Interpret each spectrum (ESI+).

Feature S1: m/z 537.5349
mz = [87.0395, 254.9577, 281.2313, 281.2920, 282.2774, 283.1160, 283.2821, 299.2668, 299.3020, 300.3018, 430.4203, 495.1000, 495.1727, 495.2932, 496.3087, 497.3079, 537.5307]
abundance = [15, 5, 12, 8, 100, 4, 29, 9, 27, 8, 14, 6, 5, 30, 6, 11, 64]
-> Tentatively N-[2-(hexadecanoylamino)ethyl]hexadecanamide, CCCCCCCCCCCCCCCC(=O)NCCNC(=O)CCCCCCCCCCCCCCC or a related isomer (C34H68N2O2, [M+H]+). Class: Fatty Acyls. This scan alone may not settle the call. Retention 8.4 min.
Possible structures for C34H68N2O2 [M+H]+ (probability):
  N-[2-(hexadecanoylamino)ethyl]hexadecanamide, CCCCCCCCCCCCCCCC(=O)NCCNC(=O)CCCCCCCCCCCCCCC, p=63%
  not listed, p=37%
Fragment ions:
  537.5307: C34H69N2O2+ precursor
  299.3020: C18H39N2O+
  299.2668: C17H35N2O2+
  282.2774: C18H36NO+
  281.2920: C18H37N2+

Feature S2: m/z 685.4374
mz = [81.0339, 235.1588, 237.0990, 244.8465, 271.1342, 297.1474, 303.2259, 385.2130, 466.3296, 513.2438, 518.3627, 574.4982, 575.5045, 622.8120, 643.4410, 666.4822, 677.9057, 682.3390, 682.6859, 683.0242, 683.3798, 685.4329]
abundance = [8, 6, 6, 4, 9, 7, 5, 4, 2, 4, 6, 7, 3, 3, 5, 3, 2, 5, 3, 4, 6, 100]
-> The ion is C42H63NaO4P+. This ion alone may not settle the call. Retention 9.2 min.

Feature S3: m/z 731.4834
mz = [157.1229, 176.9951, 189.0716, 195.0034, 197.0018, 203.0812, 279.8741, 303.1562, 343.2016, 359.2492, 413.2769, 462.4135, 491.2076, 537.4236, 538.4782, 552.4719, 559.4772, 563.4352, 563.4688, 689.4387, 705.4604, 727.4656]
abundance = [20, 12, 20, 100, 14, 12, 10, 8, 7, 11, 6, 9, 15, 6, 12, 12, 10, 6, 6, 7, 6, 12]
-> Tentative composition C37H73NaO10P+. Retention 8.7 min.
Fragment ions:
  689.4387: C34H67NaO10P+ loss of C3H6
  559.4772: C33H68O4P+
  189.0716: C6H14NaO5+
  157.1229: C9H17O2+

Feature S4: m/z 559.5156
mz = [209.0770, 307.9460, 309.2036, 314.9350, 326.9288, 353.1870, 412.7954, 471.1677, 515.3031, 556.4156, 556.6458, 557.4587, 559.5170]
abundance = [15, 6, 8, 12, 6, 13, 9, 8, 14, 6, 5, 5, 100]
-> The ion is C34H68N2NaO2+. This ion alone may not settle the call. Retention 8.5 min.

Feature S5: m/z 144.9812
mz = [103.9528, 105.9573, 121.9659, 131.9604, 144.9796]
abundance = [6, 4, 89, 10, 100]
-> Likely inorganic or metal-containing ion. Retention 8.4 min.

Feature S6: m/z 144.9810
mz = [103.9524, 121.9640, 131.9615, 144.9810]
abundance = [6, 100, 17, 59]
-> Likely inorganic or metal-containing ion. Retention 8.6 min.

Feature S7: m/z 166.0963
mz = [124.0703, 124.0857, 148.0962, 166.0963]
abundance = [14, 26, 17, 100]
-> Tentative composition C8H12N3O+. This scan alone may not settle the call. Retention 8.6 min.

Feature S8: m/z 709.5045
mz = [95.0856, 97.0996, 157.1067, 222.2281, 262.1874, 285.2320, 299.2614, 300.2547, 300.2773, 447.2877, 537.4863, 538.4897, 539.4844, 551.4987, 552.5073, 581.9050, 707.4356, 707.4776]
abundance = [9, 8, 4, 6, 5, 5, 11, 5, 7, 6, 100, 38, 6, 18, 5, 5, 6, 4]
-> Tentative composition C37H74O10P+. Retention 8.8 min.
Fragment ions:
  537.4863: C34H65O4+
  447.2877: C23H44O6P+
  97.0996: C7H13+
  95.0856: C7H11+

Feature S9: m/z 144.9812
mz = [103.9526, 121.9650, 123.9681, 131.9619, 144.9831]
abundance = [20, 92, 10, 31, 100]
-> Likely inorganic or metal-containing ion. Retention 8.9 min.

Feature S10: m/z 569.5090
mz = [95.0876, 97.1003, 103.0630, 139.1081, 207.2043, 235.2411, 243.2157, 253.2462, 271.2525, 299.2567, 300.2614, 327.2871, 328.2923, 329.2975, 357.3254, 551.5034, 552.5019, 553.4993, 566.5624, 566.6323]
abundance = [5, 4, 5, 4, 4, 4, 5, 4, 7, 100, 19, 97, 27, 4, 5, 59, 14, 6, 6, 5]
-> Tentative composition C35H69O5+. This scan alone may not settle the call. Retention 9.3 min.
Fragment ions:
  551.5034: C35H67O4+ loss of H2O
  327.2871: C20H39O3+
  299.2567: C18H35O3+
  235.2411: C17H31+
  97.1003: C7H13+

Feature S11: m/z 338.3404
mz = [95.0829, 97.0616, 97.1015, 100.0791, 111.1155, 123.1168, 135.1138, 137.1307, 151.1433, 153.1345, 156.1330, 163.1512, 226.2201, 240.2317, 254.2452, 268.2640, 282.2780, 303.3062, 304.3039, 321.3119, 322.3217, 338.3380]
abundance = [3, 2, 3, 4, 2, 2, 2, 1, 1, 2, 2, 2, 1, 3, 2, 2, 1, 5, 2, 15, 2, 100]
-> Probably FA 22:1 amide, C22H43NO, as [M+H]+. Retention 8.4 min.
Fragment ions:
  338.3380: C22H44NO+ precursor
  321.3119: C22H41O+ loss of NH3
  303.3062: C22H39+ loss of H2O + NH3
  282.2780: C18H36NO+ loss of C4H8
  268.2640: C17H34NO+ loss of C5H10
  254.2452: C16H32NO+ loss of C6H12
  240.2317: C15H30NO+ loss of C7H14
  137.1307: C10H17+
  123.1168: C9H15+
  111.1155: C8H15+
  97.1015: C7H13+

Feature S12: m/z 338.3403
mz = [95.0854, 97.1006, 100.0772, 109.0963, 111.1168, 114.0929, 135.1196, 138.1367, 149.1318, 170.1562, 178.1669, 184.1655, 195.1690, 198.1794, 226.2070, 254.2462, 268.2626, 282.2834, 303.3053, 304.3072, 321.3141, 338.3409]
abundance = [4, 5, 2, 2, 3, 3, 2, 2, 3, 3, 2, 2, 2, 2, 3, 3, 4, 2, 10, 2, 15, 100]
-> Probably FA 22:1 amide, C22H43NO, as [M+H]+. Retention 8.4 min.
Fragment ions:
  338.3409: C22H44NO+ precursor
  321.3141: C22H41O+ loss of NH3
  303.3053: C22H39+ loss of H2O + NH3
  268.2626: C17H34NO+ loss of C5H10
  254.2462: C16H32NO+ loss of C6H12
  149.1318: C11H17+
  111.1168: C8H15+
  97.1006: C7H13+
  95.0854: C7H11+

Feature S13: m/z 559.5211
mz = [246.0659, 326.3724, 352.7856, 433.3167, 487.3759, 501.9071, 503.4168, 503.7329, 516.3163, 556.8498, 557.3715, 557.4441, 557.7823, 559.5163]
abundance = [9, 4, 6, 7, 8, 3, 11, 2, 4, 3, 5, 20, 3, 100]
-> Tentative composition C34H68N2NaO2+. This ion alone may not settle the call. Retention 8.6 min.

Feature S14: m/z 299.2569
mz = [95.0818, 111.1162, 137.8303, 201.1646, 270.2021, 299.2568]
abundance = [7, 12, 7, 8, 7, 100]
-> Tentative composition C18H35O3+. Retention 9.3 min.

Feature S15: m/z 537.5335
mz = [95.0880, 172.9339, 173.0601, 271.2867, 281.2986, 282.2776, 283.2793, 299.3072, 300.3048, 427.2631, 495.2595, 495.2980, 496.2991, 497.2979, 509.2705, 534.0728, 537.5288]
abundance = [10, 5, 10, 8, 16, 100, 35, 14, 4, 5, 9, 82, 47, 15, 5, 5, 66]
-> Tentative composition C34H69N2O2+. This scan alone may not settle the call. Some main peaks are unassigned, so the spectrum may be mixed. Retention 8.5 min.

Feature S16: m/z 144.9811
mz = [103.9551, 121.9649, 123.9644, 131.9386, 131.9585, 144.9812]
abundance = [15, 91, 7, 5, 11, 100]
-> Likely inorganic or metal-containing ion. Retention 8.9 min.

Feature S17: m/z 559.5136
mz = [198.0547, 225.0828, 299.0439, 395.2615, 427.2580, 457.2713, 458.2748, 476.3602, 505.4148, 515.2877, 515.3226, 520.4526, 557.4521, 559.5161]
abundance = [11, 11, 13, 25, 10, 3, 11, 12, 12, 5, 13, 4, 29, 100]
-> Tentative composition C34H68N2NaO2+. This ion alone may not settle the call. Retention 8.6 min.

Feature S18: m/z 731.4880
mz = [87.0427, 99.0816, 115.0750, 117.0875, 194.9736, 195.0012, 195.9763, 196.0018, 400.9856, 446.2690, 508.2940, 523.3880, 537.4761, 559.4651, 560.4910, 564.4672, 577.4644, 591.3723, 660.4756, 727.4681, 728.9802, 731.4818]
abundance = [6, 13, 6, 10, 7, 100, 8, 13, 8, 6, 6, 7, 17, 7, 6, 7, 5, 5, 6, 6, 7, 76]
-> Tentative composition C37H73NaO10P+. Retention 8.7 min.
Fragment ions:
  731.4818: C37H73NaO10P+ precursor
  195.0012: C3H9NaO6P+
  115.0750: C6H11O2+
  99.0816: C6H11O+
  87.0427: C4H7O2+

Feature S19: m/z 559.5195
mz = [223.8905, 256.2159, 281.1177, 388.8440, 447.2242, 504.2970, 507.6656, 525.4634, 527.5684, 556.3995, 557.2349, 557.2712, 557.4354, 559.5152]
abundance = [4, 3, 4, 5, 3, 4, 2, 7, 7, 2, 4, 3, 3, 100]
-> Tentative composition C34H68N2NaO2+. This ion alone may not settle the call. Retention 8.5 min.

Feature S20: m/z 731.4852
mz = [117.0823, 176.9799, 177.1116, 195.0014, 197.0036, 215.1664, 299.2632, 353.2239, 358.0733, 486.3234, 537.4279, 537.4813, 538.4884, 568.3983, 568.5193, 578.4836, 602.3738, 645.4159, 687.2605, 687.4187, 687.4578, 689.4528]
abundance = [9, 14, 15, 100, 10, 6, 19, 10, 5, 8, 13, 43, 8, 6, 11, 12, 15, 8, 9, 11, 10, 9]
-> Tentative composition C37H73NaO10P+. Retention 9.3 min.
Fragment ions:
  687.4187: C34H65NaO10P+ loss of C3H8
  195.0014: C3H9NaO6P+

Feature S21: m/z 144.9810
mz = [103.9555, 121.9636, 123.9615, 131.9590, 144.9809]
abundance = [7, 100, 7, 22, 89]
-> Likely inorganic or metal-containing ion. Retention 8.4 min.

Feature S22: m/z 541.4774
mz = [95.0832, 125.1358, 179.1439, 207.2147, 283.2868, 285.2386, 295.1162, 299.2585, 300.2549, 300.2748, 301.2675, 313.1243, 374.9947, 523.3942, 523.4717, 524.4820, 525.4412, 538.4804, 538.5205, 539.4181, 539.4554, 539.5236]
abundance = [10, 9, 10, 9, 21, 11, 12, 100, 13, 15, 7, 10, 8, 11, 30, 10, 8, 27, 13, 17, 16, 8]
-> Tentative composition C33H65O5+. Retention 8.9 min.

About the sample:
Source: Staphylococcus aureus
Mass spectrometer: maXis
Material: bacterial isolate extract
Extract: ethyl acetate/methanol 50/50, SPE Oasis HLB
Clinical group: atopic dermatitis
Study: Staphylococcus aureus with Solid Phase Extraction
